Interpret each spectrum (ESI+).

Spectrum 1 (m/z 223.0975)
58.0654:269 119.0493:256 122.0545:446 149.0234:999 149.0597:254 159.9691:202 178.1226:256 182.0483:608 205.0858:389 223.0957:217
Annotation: Ion formula C12H15O4+; adduct and structure open. It comes off at 0.4 min.

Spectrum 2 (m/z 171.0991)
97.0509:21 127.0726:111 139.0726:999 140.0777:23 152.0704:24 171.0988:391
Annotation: Precursor loses CH4O to 139.0726. [M+H]+ of C5H10N6O, probably 2-N-(methoxymethyl)-1,3,5-triazine-2,4,6-triamine, COCNc1nc(N)nc(N)n1. Class: Triazines. It comes off at 0.3 min.
Structure candidates for C5H10N6O [M+H]+, most likely first: 2-N-(methoxymethyl)-1,3,5-triazine-2,4,6-triamine, COCNc1nc(N)nc(N)n1 (0.73); something else (0.27)

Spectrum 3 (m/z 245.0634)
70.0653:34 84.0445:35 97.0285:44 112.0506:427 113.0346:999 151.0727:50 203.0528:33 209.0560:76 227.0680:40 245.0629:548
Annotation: Tentative composition C8H14NaO7+. This ion alone may not settle the call. It comes off at 0.3 min.

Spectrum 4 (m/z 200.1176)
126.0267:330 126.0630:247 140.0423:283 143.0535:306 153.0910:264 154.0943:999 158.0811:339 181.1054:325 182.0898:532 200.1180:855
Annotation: Unknown. It comes off at 0.2 min.

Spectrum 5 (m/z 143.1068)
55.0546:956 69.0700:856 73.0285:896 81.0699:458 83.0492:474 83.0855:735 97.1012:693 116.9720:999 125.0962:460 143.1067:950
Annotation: Precursor loses H2O to 125.0962, CH2O2 to 97.1012, C2H4O2 to 83.0855. Small ions: 97.1012 C7H13+, 83.0855 C6H11+, 73.0285 C3H5O2+, 69.0700 C5H9+, 55.0546 C4H7+. It comes off at 0.1 min.

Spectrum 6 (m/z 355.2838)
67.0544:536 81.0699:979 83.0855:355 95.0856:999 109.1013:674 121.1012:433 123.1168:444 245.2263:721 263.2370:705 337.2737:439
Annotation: Precursor loses H2O to 337.2737. Ion C21H39O4+, likely [M+H]+ of C21H38O4; structure open. It comes off at 0.1 min.

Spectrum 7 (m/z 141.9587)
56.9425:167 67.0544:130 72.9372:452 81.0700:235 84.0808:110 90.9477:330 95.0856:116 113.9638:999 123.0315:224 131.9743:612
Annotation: Reads as inorganic or metal-containing ion. It comes off at 0.2 min.

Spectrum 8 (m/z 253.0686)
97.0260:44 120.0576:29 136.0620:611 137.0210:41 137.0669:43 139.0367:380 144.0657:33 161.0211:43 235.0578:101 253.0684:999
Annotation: Precursor loses H2O to 235.0578. Ion C10H14NaO6+, likely [M+Na]+ of C10H14O6; structure open. It comes off at 0.3 min.

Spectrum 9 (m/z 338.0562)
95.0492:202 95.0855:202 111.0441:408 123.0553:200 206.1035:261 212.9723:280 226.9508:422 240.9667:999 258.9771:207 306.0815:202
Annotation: Reads as inorganic or metal-containing ion. A better scan would help confirm this. It comes off at 0.4 min.

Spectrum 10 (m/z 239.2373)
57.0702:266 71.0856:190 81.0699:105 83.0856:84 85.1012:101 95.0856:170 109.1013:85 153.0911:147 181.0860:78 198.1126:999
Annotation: Ion formula C16H31O+; adduct and structure open. Much of the strong signal is not assigned to this ion. It comes off at 0.2 min.

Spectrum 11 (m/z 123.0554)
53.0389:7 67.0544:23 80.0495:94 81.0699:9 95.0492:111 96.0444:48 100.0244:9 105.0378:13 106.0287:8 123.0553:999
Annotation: Precursor loses HCN to 96.0444, HNCO to 80.0495. Fragments: 96.0444 C5H6NO+, 80.0495 C5H6N+, 67.0544 C5H7+. Ion formula C6H7N2O+; adduct and structure open. Class: Pyridines and derivatives. It comes off at 0.3 min.

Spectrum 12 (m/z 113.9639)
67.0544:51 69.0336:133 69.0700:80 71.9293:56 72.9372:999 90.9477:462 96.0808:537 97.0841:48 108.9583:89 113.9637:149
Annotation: Probably not a sample metabolite as such: iron adduct ion, FeC2H4NO+. A better scan would help confirm this. It comes off at 0.2 min.

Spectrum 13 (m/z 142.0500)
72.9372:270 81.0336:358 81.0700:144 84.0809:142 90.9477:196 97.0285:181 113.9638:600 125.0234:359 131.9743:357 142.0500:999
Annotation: Precursor loses NH3 to 125.0234, CH3NO to 97.0285. Ion formula C6H8NO3+; adduct and structure open. A better scan would help confirm this. It comes off at 0.3 min.

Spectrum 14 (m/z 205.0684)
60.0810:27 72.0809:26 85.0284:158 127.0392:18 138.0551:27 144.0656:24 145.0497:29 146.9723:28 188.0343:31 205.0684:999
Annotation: Main product ions: 145.0497 C6H9O4+, 127.0392 C6H7O3+, 85.0284 C4H5O2+. [M+Na]+ of C6H14O6; probably Mannitol, OCC(O)C(O)C(O)C(O)CO or a near isomer. Class: Organooxygen compounds. It comes off at 0.3 min.
Structure candidates for C6H14O6 [M+Na]+, most likely first: Mannitol, OCC(O)C(O)C(O)C(O)CO (0.87); something else (0.13)

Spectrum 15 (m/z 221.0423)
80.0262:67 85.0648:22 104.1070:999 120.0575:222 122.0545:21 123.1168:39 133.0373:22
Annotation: Ion formula C6H14KO6+; adduct and structure open. This ion alone may not settle the call. Much of the strong signal is not assigned to this ion. It comes off at 0.2 min.

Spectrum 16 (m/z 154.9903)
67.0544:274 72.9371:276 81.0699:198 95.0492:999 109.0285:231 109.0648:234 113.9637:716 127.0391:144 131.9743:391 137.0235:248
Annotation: Probably not a sample metabolite as such: iron adduct ion, FeC4H7N2O+. A better scan would help confirm this. It comes off at 0.4 min.

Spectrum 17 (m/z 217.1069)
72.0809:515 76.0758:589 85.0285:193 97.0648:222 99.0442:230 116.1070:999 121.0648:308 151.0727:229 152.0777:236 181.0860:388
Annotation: Precursor loses 2 H2O to 181.0860. Ion formula C10H17O5+; adduct and structure open. A better scan would help confirm this. It comes off at 0.3 min.

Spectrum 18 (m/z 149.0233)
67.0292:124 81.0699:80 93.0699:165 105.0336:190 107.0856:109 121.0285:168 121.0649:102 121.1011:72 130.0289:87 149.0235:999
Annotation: Precursor loses CO to 121.0285, CO2 to 105.0336. Ion formula C8H5O3+; adduct and structure open. It comes off at 0.1 min.

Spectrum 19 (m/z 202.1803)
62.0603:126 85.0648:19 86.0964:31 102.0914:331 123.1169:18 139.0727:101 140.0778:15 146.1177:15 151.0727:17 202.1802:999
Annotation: Fragments: 102.0914 C5H12NO+, 62.0603 C2H8NO+. [M+H]+ of C11H23NO2, probably 4-Hydroxy-1-(2-hydroxyethyl)-2,2,6,6-tetramethylpiperidine, CC1(C)CC(O)CC(C)(C)N1CCO. Class: Piperidines. It comes off at 0.3 min.
Structure candidates for C11H23NO2 [M+H]+, most likely first: 4-Hydroxy-1-(2-hydroxyethyl)-2,2,6,6-tetramethylpiperidine, CC1(C)CC(O)CC(C)(C)N1CCO (0.76); 1-(2-hydroxyethyl)-2,2,5,6-tetramethylpiperidin-4-ol, CC1C(O)CC(C)(C)N(CCO)C1C (0.04); 1-(2-hydroxyethyl)-2,2,5,5-tetramethylpiperidin-4-ol, CC1(C)CN(CCO)C(C)(C)CC1O (0.04); something else (0.16)

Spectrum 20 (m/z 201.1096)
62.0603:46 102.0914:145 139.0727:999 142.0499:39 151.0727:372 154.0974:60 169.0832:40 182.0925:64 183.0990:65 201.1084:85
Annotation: Ion C6H13N6O2+, likely [M+H]+ of C6H12N6O2; structure open. It comes off at 0.4 min.
Structure candidates for C6H12N6O2 [M+H]+, most likely first: COCNc1nc(N)nc(NCO)n1 (0.24); something else (0.76)

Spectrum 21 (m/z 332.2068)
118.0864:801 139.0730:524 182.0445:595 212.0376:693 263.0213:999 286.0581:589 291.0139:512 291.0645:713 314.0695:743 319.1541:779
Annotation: Tentative composition C16H30NO6+. A better scan would help confirm this. It comes off at 0.4 min.

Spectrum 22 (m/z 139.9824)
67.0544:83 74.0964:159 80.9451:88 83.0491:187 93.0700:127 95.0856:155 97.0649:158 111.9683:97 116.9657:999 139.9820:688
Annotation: Reads as inorganic or metal-containing ion. A better scan would help confirm this. It comes off at 0.2 min.

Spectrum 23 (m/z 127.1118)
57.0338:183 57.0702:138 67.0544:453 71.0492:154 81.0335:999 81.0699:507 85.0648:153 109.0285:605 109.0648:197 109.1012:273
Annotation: Precursor loses H2O to 109.1012, C3H6 to 85.0648, C2H6O to 81.0699, C4H8 to 71.0492. Ion C8H15O+, likely [M+H]+ of C8H14O; structure open. It comes off at 0.2 min.

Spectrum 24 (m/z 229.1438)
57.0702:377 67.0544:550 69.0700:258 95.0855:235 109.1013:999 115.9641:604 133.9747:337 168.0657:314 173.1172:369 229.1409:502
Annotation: Small ions: 173.1172 C9H17O3+, 109.1013 C8H13+, 69.0700 C5H9+, 67.0544 C5H7+, 57.0702 C4H9+. It comes off at 0.2 min.

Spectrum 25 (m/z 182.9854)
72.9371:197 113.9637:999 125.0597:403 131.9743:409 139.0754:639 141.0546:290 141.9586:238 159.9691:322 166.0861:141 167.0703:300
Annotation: Probably not a sample metabolite as such: iron adduct ion, FeC5H7N2O2+. It comes off at 0.2 min.

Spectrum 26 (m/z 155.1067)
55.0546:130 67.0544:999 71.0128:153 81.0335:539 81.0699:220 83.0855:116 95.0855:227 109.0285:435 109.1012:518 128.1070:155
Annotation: Precursor loses CH2O2 to 109.1012, C2H4O2 to 95.0855. Ion C9H15O2+, likely [M+H]+ of C9H14O2; structure open. It comes off at 0.1 min.

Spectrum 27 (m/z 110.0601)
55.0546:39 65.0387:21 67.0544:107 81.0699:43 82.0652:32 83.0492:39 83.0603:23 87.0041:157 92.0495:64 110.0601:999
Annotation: Precursor loses H2O to 92.0495, HCN to 83.0492, CO to 82.0652, HNCO to 67.0544. Ion C6H8NO+, likely [M+H]+ of C6H7NO; structure open. It comes off at 0.3 min.
Structure candidates for C6H7NO [M+H]+, most likely first: 2-aminophenol, Nc1ccccc1O (0.05); 2-methyl-4-oxopent-2-enenitrile, CC(=O)C=C(C)C#N (0.04); 3-oxocyclopentanecarbonitrile, N#CC1CCC(=O)C1 (0.03); something else (0.88)

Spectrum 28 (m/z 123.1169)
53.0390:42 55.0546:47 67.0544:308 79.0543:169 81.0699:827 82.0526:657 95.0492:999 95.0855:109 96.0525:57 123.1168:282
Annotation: Precursor loses C2H4 to 95.0855, C3H6 to 81.0699, C4H8 to 67.0544. Ion formula C9H15+; adduct and structure open. It comes off at 0.1 min.

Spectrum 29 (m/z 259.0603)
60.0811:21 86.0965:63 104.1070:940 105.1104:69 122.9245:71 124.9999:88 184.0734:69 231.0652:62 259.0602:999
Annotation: Ion formula C14H11O5+; adduct and structure open. A better scan would help confirm this. It comes off at 0.2 min.

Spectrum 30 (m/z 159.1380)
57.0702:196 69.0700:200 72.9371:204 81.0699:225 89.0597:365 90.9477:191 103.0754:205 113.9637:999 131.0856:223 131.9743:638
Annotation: Precursor loses C4H8 to 103.0754. Ion C9H19O2+, likely [M+H]+ of C9H18O2; structure open. Much of the strong signal is not assigned to this ion. It comes off at 0.2 min.

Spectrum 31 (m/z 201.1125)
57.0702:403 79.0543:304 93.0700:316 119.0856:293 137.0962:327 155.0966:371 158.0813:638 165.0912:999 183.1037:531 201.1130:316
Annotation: Precursor loses 2 H2O to 165.0912, CH2O2 + H2O to 137.0962. Peaks explained: 165.0912 C10H13O2+, 137.0962 C9H13O+, 93.0700 C7H9+, 57.0702 C4H9+. Ion C10H17O4+, likely [M+H]+ of C10H16O4; structure open. It comes off at 0.1 min.

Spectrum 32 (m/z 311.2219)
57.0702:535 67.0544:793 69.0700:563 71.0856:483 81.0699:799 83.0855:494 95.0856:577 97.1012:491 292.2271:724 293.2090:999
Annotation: Ion formula C18H31O4+; adduct and structure open. It comes off at 0.2 min.

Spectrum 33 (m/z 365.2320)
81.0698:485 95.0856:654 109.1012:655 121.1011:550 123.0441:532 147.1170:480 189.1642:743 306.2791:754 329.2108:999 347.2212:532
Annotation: Precursor loses H2O to 347.2212, 2 H2O to 329.2108. Ion C21H33O5+, likely [M+H]+ of C21H32O5; structure open. Class: Prenol lipids. It comes off at 0.2 min.

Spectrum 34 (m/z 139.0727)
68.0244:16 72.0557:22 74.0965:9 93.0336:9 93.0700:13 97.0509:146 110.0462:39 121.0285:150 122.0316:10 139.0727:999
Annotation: Ion C4H7N6+, likely [M+H]+ of C4H6N6; structure open. A better scan would help confirm this. It comes off at 0.3 min.
Structure candidates for C4H6N6 [M+H]+, most likely first: 6-(methylideneamino)-1,3,5-triazine-2,4-diamine, C=Nc1nc(N)nc(N)n1 (0.37); 5,6-diiminopyrimidine-2,4-diamine, N=C1N=C(N)N=C(N)C1=N (0.10); something else (0.53)

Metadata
Organism or sample type: Alternaria
Mass spectrometer: Q Exactive
Preparation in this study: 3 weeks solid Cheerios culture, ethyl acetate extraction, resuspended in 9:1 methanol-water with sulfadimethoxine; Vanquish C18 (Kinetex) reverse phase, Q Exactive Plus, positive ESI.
Material: fungal culture extract
Time: 3 weeks
Method: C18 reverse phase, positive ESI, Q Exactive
Extract: ethyl acetate
Data set: Chemical and Genetic Fungal Diversity
